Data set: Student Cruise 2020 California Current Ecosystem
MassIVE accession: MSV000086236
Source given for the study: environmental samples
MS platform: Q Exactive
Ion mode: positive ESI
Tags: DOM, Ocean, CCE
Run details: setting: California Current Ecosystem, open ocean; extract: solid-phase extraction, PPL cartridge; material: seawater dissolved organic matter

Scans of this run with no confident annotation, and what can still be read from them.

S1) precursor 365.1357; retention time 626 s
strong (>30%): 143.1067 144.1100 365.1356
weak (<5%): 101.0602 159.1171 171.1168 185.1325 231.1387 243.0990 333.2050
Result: Likely formula C20H22O5 ([M+Na]+, ion C20H22NaO5+). This scan alone may not settle the call.
Peaks:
- m/z 143.1067 C8H15O2+
- m/z 365.1356 precursor

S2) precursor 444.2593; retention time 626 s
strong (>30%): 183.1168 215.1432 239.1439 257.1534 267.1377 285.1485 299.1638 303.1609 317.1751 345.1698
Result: Likely formula C22H34O8 ([M+NH4]+, ion C22H38NO8+).
Peaks:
- m/z 183.1168 C14H15+
- m/z 215.1432 C15H19O+
- m/z 239.1439 C17H19O+
- m/z 299.1638 C19H23O3+
- m/z 317.1751 C19H25O4+
- m/z 345.1698 C20H25O5+ (C2H13NO3 lost)

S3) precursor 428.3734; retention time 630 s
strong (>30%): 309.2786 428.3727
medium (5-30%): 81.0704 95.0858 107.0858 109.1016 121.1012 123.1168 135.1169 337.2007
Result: Likely formula C25H50NO4 ([M]+, ion C25H50NO4+).
Peaks:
- m/z 81.0704 C6H9+
- m/z 95.0858 C7H11+
- m/z 107.0858 C8H11+
- m/z 109.1016 C8H13+
- m/z 121.1012 C9H13+
- m/z 123.1168 C9H15+
- m/z 135.1169 C10H15+
- m/z 309.2786 C20H37O2+
- m/z 428.3727 precursor

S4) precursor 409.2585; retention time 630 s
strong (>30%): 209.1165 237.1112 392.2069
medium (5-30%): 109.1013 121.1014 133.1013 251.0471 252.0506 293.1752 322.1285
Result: Likely formula C23H36O6 ([M+H]+, ion C23H37O6+).
Peaks:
- m/z 109.1013 C8H13+
- m/z 121.1014 C9H13+
- m/z 133.1013 C10H13+
- m/z 293.1752 C17H25O4+

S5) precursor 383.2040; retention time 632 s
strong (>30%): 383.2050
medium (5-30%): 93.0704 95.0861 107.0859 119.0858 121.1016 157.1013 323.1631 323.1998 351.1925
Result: Ion formula C18H32NaO7+; adduct and structure open. This ion alone may not settle the call.
Peaks:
- m/z 93.0704 C7H9+
- m/z 95.0861 C7H11+
- m/z 107.0859 C8H11+
- m/z 119.0858 C9H11+
- m/z 121.1016 C9H13+
- m/z 157.1013 C12H13+
- m/z 383.2050 precursor

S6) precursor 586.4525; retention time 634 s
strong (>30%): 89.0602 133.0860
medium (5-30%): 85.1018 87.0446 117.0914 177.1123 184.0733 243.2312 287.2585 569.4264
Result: Tentatively CCCCCCCCCCCOCCOCCOCCOCCOCCOCCOCCOCCOCCO or a related isomer (C29H60O10, [M+NH4]+). Class: Organooxygen compounds.
Chance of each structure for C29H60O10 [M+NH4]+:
- CCCCCCCCCCCOCCOCCOCCOCCOCCOCCOCCOCCOCCO 69%
- other 31%
Peaks:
- m/z 85.1018 C6H13+
- m/z 87.0446 C4H7O2+
- m/z 89.0602 C4H9O2+
- m/z 117.0914 C6H13O2+
- m/z 133.0860 C6H13O3+
- m/z 177.1123 C8H17O4+
- m/z 287.2585 C17H35O3+
- m/z 569.4264 C29H61O10+ (NH3 lost)

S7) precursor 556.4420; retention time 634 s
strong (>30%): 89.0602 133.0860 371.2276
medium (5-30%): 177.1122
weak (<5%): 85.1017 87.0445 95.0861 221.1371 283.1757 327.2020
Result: [M+NH4]+ of C28H58O9; probably Octaethylene glycol monododecyl ether, CCCCCCCCCCCCOCCOCCOCCOCCOCCOCCOCCOCCO or a near isomer. Class: Organooxygen compounds.
Chance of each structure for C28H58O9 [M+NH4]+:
- Octaethylene glycol monododecyl ether, CCCCCCCCCCCCOCCOCCOCCOCCOCCOCCOCCOCCO 74%
- other 26%
Peaks:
- m/z 87.0445 C4H7O2+
- m/z 89.0602 C4H9O2+
- m/z 133.0860 C6H13O3+
- m/z 177.1122 C8H17O4+
- m/z 371.2276 C16H35O9+

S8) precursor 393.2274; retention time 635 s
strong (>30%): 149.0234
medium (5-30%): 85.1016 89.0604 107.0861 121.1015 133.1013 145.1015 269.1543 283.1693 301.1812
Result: Ion formula probably C22H33O6+.
Peaks:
- m/z 85.1016 C6H13+
- m/z 107.0861 C8H11+
- m/z 121.1015 C9H13+
- m/z 133.1013 C10H13+
- m/z 145.1015 C11H13+
- m/z 149.0234 C8H5O3+
- m/z 283.1693 C19H23O2+
- m/z 301.1812 C19H25O3+ (C3H8O3 lost)

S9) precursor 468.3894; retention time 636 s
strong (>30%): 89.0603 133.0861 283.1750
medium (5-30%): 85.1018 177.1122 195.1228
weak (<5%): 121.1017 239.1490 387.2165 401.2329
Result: Likely formula C24H50O7 ([M+NH4]+, ion C24H54NO7+). Class: Organooxygen compounds.
Chance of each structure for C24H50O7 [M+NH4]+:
- Hexaethylene glycol monododecyl ether, CCCCCCCCCCCCOCCOCCOCCOCCOCCOCCO 38%
- CCCCCCCCCCC(C)OCCOCCOCCOCCOCCOCCO (in silico) 5%
- other 57%
Peaks:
- m/z 85.1018 C6H13+
- m/z 195.1228 C8H19O5+
- m/z 239.1490 C10H23O6+
- m/z 283.1750 C12H27O7+

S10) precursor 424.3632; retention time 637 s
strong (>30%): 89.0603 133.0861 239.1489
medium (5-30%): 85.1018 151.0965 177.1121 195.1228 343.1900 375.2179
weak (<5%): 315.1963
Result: [M+NH4]+ of C22H46O6; probably Laureth-5, CCCCCCCCCCCCOCCOCCOCCOCCOCCO or a near isomer. Class: Organooxygen compounds.
Chance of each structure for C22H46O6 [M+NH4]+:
- Laureth-5, CCCCCCCCCCCCOCCOCCOCCOCCOCCO 78%
- other 22%
Peaks:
- m/z 85.1018 C6H13+
- m/z 151.0965 C6H15O4+
- m/z 195.1228 C8H19O5+
- m/z 239.1489 C10H23O6+

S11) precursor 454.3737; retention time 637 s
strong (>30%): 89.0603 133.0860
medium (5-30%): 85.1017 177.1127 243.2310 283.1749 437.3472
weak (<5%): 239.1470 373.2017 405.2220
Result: Tentatively CCCCCCCCCCCOCCOCCOCCOCCOCCOCCO or a related isomer (C23H48O7, [M+NH4]+). Class: Organooxygen compounds.
Chance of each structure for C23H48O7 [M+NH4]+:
- CCCCCCCCCCCOCCOCCOCCOCCOCCOCCO 64%
- other 36%
Peaks:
- m/z 85.1017 C6H13+
- m/z 89.0603 C4H9O2+
- m/z 133.0860 C6H13O3+
- m/z 177.1127 C8H17O4+
- m/z 283.1749 C12H27O7+
- m/z 437.3472 C23H49O7+ (NH3 lost)

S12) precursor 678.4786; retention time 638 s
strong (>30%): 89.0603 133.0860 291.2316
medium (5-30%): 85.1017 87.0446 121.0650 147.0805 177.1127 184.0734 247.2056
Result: Tentatively CCCCCCCCCc1ccc(OCCOCCOCCOCCOCCOCCOCCOCCOCCOCCO)cc1 or a related isomer (C35H64O11, [M+NH4]+). Class: Phenol ethers.
Chance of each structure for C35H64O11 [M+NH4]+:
- CCCCCCCCCc1ccc(OCCOCCOCCOCCOCCOCCOCCOCCOCCOCCO)cc1 18%
- CCCCCCC(C)(C)c1ccc(OCCOCCOCCOCCOCCOCCOCCOCCOCCOCCO)cc1 14%
- CC(C)CC(C)CC(C)c1ccc(OCCOCCOCCOCCOCCOCCOCCOCCOCCOCCO)cc1 6%
- other 62%
Peaks:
- m/z 85.1017 C6H13+
- m/z 87.0446 C4H7O2+
- m/z 89.0603 C4H9O2+
- m/z 121.0650 C8H9O+
- m/z 133.0860 C6H13O3+
- m/z 147.0805 C10H11O+
- m/z 177.1127 C8H17O4+
- m/z 184.0734 C9H12O4+•
- m/z 247.2056 C17H27O+
- m/z 291.2316 C19H31O2+

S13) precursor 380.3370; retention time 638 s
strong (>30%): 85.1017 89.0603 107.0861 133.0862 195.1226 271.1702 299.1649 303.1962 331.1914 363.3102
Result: Tentatively 3,6,9,12-Tetraoxatetracosan-1-ol, CCCCCCCCCCCCOCCOCCOCCOCCO or a related isomer (C20H42O5, [M+NH4]+). Class: Organooxygen compounds.
Chance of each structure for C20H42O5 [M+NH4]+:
- 3,6,9,12-Tetraoxatetracosan-1-ol, CCCCCCCCCCCCOCCOCCOCCOCCO 54%
- other 46%
Peaks:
- m/z 85.1017 C6H13+
- m/z 107.0861 C8H11+
- m/z 195.1226 C8H19O5+
- m/z 363.3102 C20H43O5+ (NH3 lost)

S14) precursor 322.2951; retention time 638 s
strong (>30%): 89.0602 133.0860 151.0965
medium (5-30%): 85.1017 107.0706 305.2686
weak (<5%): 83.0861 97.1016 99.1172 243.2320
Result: Tentatively 2-[2-(2-undecoxyethoxy)ethoxy]ethanol, CCCCCCCCCCCOCCOCCOCCO or a related isomer (C17H36O4, [M+NH4]+). Class: Organooxygen compounds.
Chance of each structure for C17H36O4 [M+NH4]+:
- 2-[2-(2-undecoxyethoxy)ethoxy]ethanol, CCCCCCCCCCCOCCOCCOCCO 69%
- 2-[2-[2-(9-methyldecoxy)ethoxy]ethoxy]ethanol, CC(C)CCCCCCCCOCCOCCOCCO 7%
- other 24%
Peaks:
- m/z 85.1017 C6H13+
- m/z 107.0706 C4H11O3+
- m/z 151.0965 C6H15O4+
- m/z 305.2686 C17H37O4+ (NH3 lost)

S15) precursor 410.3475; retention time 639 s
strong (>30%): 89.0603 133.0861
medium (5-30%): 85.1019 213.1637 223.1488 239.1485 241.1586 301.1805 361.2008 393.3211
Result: Tentatively 2-[2-[2-[2-(2-undecoxyethoxy)ethoxy]ethoxy]ethoxy]ethanol, CCCCCCCCCCCOCCOCCOCCOCCOCCO or a related isomer (C21H44O6, [M+NH4]+). Class: Organooxygen compounds.
Chance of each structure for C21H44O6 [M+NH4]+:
- 2-[2-[2-[2-(2-undecoxyethoxy)ethoxy]ethoxy]ethoxy]ethanol, CCCCCCCCCCCOCCOCCOCCOCCOCCO 58%
- CC(C)CCCCCCCCOCCOCCOCCOCCOCCO 5%
- other 37%
Peaks:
- m/z 85.1019 C6H13+
- m/z 213.1637 C16H21+
- m/z 239.1485 C10H23O6+
- m/z 393.3211 C21H45O6+ (NH3 lost)

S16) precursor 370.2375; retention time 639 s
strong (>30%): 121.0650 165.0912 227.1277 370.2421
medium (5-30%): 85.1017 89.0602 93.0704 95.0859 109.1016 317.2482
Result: Fragments with one fitting formula: 121.0650 C8H9O+, 109.1016 C8H13+, 95.0859 C7H11+, 93.0704 C7H9+, 89.0602 C4H9O2+, 85.1017 C6H13+. Commonly read as 89.0602 (polyethylene glycol unit), though other structures fit.

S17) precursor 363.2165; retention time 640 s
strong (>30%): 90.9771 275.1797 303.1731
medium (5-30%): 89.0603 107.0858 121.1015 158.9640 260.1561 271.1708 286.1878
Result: Likely formula C21H30O5 ([M+H]+, ion C21H31O5+).

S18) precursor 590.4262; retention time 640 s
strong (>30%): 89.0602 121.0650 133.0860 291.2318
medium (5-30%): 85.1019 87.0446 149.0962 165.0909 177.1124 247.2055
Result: Tentatively CCCCCCCCCc1ccc(OCCOCCOCCOCCOCCOCCOCCOCCO)cc1 or a related isomer (C31H56O9, [M+NH4]+). Class: Phenol ethers.
Chance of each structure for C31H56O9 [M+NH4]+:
- CCCCCCCCCc1ccc(OCCOCCOCCOCCOCCOCCOCCOCCO)cc1 30%
- CCCCCCC(C)(C)c1ccc(OCCOCCOCCOCCOCCOCCOCCOCCO)cc1 20%
- other 50%
Peaks:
- m/z 85.1019 C6H13+
- m/z 87.0446 C4H7O2+
- m/z 121.0650 C8H9O+
- m/z 149.0962 C10H13O+
- m/z 165.0909 C10H13O2+
- m/z 247.2055 C17H27O+
- m/z 291.2318 C19H31O2+

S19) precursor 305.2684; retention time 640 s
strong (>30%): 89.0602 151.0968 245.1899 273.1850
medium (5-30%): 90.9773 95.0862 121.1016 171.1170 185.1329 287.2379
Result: Ion formula probably C17H37O4+.

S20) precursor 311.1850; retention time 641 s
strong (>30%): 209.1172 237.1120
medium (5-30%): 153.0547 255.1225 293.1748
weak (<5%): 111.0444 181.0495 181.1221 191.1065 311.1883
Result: Likely formula C17H26O5 ([M+H]+, ion C17H27O5+).
Peaks:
- m/z 111.0444 C6H7O2+
- m/z 153.0547 C8H9O3+
- m/z 181.0495 C9H9O4+
- m/z 191.1065 C12H15O2+
- m/z 209.1172 C12H17O3+
- m/z 237.1120 C13H17O4+ (C4H10O lost)
- m/z 255.1225 C13H19O5+ (C4H8 lost)
- m/z 293.1748 C17H25O4+ (H2O lost)
- m/z 311.1883 precursor

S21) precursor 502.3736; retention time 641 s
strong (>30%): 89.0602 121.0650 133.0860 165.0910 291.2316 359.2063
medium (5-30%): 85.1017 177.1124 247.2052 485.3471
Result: Tentatively CCCCCCCCCc1ccc(OCCOCCOCCOCCOCCOCCO)cc1 or a related isomer (C27H48O7, [M+NH4]+). Class: Benzene and substituted derivatives.
Chance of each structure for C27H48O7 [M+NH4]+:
- CCCCCCC(C)(C)c1ccc(OCCOCCOCCOCCOCCOCCO)cc1 21%
- CCCCCCCCCc1ccc(OCCOCCOCCOCCOCCOCCO)cc1 14%
- other 65%
Peaks:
- m/z 85.1017 C6H13+
- m/z 121.0650 C8H9O+
- m/z 165.0910 C10H13O2+
- m/z 247.2052 C17H27O+
- m/z 359.2063 C18H31O7+
- m/z 485.3471 C27H49O7+ (NH3 lost)

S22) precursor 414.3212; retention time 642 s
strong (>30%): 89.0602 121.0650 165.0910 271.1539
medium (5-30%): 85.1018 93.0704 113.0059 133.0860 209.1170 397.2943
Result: Likely formula C23H40O5 ([M+NH4]+, ion C23H44NO5+).
Chance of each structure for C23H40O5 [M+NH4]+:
- CCCCCCC(C)(C)c1ccc(OCCOCCOCCOCCO)cc1 30%
- other 70%
Peaks:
- m/z 85.1018 C6H13+
- m/z 93.0704 C7H9+
- m/z 121.0650 C8H9O+
- m/z 165.0910 C10H13O2+
- m/z 209.1170 C12H17O3+
- m/z 271.1539 C14H23O5+
- m/z 397.2943 C23H41O5+ (NH3 lost)

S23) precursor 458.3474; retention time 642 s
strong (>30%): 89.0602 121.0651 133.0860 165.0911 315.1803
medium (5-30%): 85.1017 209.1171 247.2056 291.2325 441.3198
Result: Tentatively CCCCCCCCCc1ccc(OCCOCCOCCOCCOCCO)cc1 or a related isomer (C25H44O6, [M+NH4]+). Class: Benzene and substituted derivatives.
Chance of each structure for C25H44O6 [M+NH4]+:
- CCCCCCC(C)(C)c1ccc(OCCOCCOCCOCCOCCO)cc1 28%
- CCCCCCCCCc1ccc(OCCOCCOCCOCCOCCO)cc1 14%
- other 58%
Peaks:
- m/z 85.1017 C6H13+
- m/z 121.0651 C8H9O+
- m/z 165.0911 C10H13O2+
- m/z 209.1171 C12H17O3+
- m/z 247.2056 C17H27O+
- m/z 315.1803 C16H27O6+

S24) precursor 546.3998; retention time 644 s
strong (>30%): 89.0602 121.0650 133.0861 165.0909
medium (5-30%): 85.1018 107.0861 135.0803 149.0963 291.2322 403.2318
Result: Tentatively CCCCCCCCCc1ccc(OCCOCCOCCOCCOCCOCCOCCO)cc1 or a related isomer (C29H52O8, [M+NH4]+).
Chance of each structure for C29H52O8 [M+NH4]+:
- CCCCCCCCCc1ccc(OCCOCCOCCOCCOCCOCCOCCO)cc1 23%
- CCCCCCC(C)(C)c1ccc(OCCOCCOCCOCCOCCOCCOCCO)cc1 11%
- CCCCCCCCCc1ccccc1OCCOCCOCCOCCOCCOCCOCCO 5%
- CCC(C)CCC(CC)c1ccc(OCCOCCOCCOCCOCCOCCOCCO)cc1 4%
- other 57%
Peaks:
- m/z 85.1018 C6H13+
- m/z 107.0861 C8H11+
- m/z 121.0650 C8H9O+
- m/z 135.0803 C9H11O+
- m/z 149.0963 C10H13O+
- m/z 165.0909 C10H13O2+
- m/z 291.2322 C19H31O2+
- m/z 403.2318 C20H35O8+

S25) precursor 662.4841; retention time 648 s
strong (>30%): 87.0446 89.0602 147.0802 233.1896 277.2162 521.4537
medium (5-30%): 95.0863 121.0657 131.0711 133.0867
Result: Likely formula C35H64O10 ([M+NH4]+, ion C35H68NO10+).
Peaks:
- m/z 87.0446 C4H7O2+
- m/z 95.0863 C7H11+
- m/z 121.0657 C8H9O+
- m/z 131.0711 C6H11O3+
- m/z 147.0802 C10H11O+
- m/z 233.1896 C16H25O+
- m/z 277.2162 C18H29O2+

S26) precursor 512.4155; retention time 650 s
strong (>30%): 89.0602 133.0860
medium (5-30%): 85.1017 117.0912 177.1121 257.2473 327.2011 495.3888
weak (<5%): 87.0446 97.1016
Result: [M+NH4]+ of C26H54O8; probably Dodecylheptaglycol, CCCCCCCCCCCCOCCOCCOCCOCCOCCOCCOCCO or a near isomer. Class: Organooxygen compounds.
Chance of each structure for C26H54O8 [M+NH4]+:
- Dodecylheptaglycol, CCCCCCCCCCCCOCCOCCOCCOCCOCCOCCOCCO 70%
- other 30%
Peaks:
- m/z 85.1017 C6H13+
- m/z 89.0602 C4H9O2+
- m/z 97.1016 C7H13+
- m/z 117.0912 C6H13O2+
- m/z 133.0860 C6H13O3+
- m/z 177.1121 C8H17O4+
- m/z 257.2473 C16H33O2+
- m/z 327.2011 C14H31O8+
- m/z 495.3888 C26H55O8+ (NH3 lost)

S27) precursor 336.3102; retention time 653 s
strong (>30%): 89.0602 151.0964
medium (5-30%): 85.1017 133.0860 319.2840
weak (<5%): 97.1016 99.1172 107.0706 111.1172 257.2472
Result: [M+NH4]+ of C18H38O4; probably Triethylene Glycol Monododecyl Ether, CCCCCCCCCCCCOCCOCCOCCO or a near isomer. Class: Organooxygen compounds.
Chance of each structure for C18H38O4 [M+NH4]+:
- Triethylene Glycol Monododecyl Ether, CCCCCCCCCCCCOCCOCCOCCO 72%
- 2-[2-[2-(10-methylundecoxy)ethoxy]ethoxy]ethanol, CC(C)CCCCCCCCCOCCOCCOCCO 6%
- 2-[2-[2-(3-methylundecoxy)ethoxy]ethoxy]ethanol, CCCCCCCCC(C)CCOCCOCCOCCO 5%
- 2-[2-[2-(9-methylundecoxy)ethoxy]ethoxy]ethanol, CCC(C)CCCCCCCCOCCOCCOCCO 4%
- 2-[2-[2-(5-methylundecoxy)ethoxy]ethoxy]ethanol, CCCCCCC(C)CCCCOCCOCCOCCO 3%
- other 10%
Peaks:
- m/z 85.1017 C6H13+
- m/z 107.0706 C4H11O3+
- m/z 151.0964 C6H15O4+
- m/z 319.2840 C18H39O4+ (NH3 lost)

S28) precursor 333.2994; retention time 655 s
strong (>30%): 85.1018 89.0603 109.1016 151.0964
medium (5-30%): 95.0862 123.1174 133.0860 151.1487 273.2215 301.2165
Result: Tentatively 2-[2-(2-tridecoxyethoxy)ethoxy]ethanol, CCCCCCCCCCCCCOCCOCCOCCO or a related isomer (C19H40O4, [M+H]+). Class: Organooxygen compounds.
Chance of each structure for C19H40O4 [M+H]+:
- 2-[2-(2-tridecoxyethoxy)ethoxy]ethanol, CCCCCCCCCCCCCOCCOCCOCCO 17%
- other 83%
Peaks:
- m/z 85.1018 C6H13+
- m/z 95.0862 C7H11+
- m/z 109.1016 C8H13+
- m/z 123.1174 C9H15+
- m/z 151.0964 C6H15O4+
- m/z 151.1487 C11H19+

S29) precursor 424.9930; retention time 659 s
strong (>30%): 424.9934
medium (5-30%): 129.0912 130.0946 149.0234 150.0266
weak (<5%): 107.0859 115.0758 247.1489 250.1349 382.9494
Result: Fragments with one fitting formula: 129.0912 C7H13O2+, 115.0758 C6H11O2+, 107.0859 C8H11+.

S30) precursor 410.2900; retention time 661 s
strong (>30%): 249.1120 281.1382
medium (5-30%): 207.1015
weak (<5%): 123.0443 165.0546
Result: Ion formula probably C23H40NO5+. This scan alone may not settle the call. Some main peaks are unassigned, so the spectrum may be mixed.

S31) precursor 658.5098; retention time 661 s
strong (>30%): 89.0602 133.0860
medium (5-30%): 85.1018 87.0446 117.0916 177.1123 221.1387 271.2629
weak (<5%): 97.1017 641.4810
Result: Tentatively C13-Alcohol-10-ethoxylate, CCCCCCCCCCCCCOCCOCCOCCOCCOCCOCCOCCOCCOCCOCCO or a related isomer (C33H68O11, [M+NH4]+). Class: Organooxygen compounds.
Chance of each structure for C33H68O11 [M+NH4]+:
- C13-Alcohol-10-ethoxylate, CCCCCCCCCCCCCOCCOCCOCCOCCOCCOCCOCCOCCOCCOCCO 41%
- CC(C)CCCCCCCCCCOCCOCCOCCOCCOCCOCCOCCOCCOCCOCCO 5%
- other 54%
Peaks:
- m/z 85.1018 C6H13+
- m/z 87.0446 C4H7O2+
- m/z 89.0602 C4H9O2+
- m/z 97.1017 C7H13+
- m/z 117.0916 C6H13O2+
- m/z 133.0860 C6H13O3+
- m/z 177.1123 C8H17O4+
- m/z 221.1387 C10H21O5+
- m/z 271.2629 C17H35O2+

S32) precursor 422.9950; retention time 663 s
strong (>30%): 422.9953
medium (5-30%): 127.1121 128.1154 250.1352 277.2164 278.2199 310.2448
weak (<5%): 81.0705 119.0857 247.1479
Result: Fragments with one fitting formula: 127.1121 C8H15O+, 119.0857 C9H11+, 81.0705 C6H9+.

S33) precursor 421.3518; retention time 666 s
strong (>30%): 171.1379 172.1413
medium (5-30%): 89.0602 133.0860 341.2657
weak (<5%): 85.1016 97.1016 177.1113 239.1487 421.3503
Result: Likely formula C23H48O6 ([M+H]+, ion C23H49O6+).
Chance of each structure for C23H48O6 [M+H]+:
- 2-[2-[2-[2-(2-tridecoxyethoxy)ethoxy]ethoxy]ethoxy]ethanol, CCCCCCCCCCCCCOCCOCCOCCOCCOCCO 26%
- other 74%
Peaks:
- m/z 171.1379 C10H19O2+
- m/z 421.3503 precursor

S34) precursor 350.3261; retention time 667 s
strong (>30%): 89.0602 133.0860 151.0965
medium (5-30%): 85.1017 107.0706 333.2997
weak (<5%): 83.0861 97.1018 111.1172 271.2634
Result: Tentatively 2-[2-(2-tridecoxyethoxy)ethoxy]ethanol, CCCCCCCCCCCCCOCCOCCOCCO or a related isomer (C19H40O4, [M+NH4]+). Class: Organooxygen compounds.
Chance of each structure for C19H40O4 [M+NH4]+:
- 2-[2-(2-tridecoxyethoxy)ethoxy]ethanol, CCCCCCCCCCCCCOCCOCCOCCO 58%
- other 42%
Peaks:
- m/z 85.1017 C6H13+
- m/z 107.0706 C4H11O3+
- m/z 151.0965 C6H15O4+
- m/z 333.2997 C19H41O4+ (NH3 lost)
